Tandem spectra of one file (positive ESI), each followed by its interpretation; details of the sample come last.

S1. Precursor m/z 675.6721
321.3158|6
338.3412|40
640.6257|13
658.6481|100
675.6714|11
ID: Ranked ion formulas (unconfirmed): C44H87N2O2+, score 0.89. Under C44H87N2O2+: fragment formulas: 658.6481 C44H84NO2+, 338.3412 C22H44NO+, 321.3158 C22H41O+. Losses from the precursor: NH3 to 658.6481. Retention 9.9 min.

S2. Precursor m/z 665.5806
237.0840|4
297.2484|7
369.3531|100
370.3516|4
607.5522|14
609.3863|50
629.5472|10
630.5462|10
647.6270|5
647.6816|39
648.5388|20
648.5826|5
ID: Tentative composition C45H77O3+. A better scan would help confirm this. Retention 9.7 min.

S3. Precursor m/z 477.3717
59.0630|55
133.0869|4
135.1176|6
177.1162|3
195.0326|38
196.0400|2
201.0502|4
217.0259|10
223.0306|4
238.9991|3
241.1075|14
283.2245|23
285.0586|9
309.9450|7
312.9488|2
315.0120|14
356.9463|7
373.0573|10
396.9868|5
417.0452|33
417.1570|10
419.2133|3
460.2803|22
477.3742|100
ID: Small ions: 135.1176 C10H15+, 133.0869 C6H13O3+. Retention 11.5 min.

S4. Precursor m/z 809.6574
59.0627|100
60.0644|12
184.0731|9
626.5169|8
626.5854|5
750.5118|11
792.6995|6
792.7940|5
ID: Ion formula C50H90NaO6+; adduct and structure open. Another ion of the same compound would help confirm this. Retention 9.9 min.

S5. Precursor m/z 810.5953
184.0734|12 <C5H15NO4P+>
369.3489|1
369.3681|1
370.3540|2
382.2265|1
406.1766|1 <C21H29NO5P+>
523.4623|1
523.4886|1 <C37H63O+>
537.4805|5
537.5211|1
537.5422|1 <C39H69+>
551.4901|1
565.5112|1
627.5295|2
666.4823|1
750.5740|6
751.5250|1 <C43H76O8P+ loss of C3H9N>
751.5748|1
777.5643|1
793.7962|2
810.5991|100 <precursor>
ID: Ion C46H85NO8P+, likely [M+H]+ of C46H84NO8P; structure open. Retention 11.3 min.

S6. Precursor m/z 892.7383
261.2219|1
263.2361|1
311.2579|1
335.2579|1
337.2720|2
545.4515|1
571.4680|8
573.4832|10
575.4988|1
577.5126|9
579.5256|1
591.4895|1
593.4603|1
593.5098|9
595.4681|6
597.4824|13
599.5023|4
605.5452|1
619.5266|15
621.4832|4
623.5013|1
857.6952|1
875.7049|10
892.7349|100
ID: Ion formula C57H98NO6+; adduct and structure open. A better scan would help confirm this. Retention 9.8 min.

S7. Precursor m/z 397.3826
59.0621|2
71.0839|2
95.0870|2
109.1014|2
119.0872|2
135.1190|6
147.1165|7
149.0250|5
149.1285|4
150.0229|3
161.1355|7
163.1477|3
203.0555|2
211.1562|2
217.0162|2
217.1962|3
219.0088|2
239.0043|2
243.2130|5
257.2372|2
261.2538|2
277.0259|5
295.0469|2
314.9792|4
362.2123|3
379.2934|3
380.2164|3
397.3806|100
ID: Tentative composition C29H49+. Retention 11.3 min.

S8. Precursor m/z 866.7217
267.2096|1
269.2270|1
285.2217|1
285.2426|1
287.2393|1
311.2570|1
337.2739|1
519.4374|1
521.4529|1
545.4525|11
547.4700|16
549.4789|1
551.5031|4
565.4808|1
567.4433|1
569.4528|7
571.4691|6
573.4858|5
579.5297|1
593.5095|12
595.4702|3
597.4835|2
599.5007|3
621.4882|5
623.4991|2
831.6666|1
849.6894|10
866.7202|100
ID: Ion formula C55H96NO6+; adduct and structure open. Retention 9.8 min.

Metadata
Species: Homo sapiens
Study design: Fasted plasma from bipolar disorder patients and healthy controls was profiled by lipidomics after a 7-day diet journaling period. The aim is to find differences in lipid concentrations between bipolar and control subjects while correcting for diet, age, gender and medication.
Run details: material: fasted plasma; clinical group: bipolar disorder (type I); method: positive mode QTOF
Dataset: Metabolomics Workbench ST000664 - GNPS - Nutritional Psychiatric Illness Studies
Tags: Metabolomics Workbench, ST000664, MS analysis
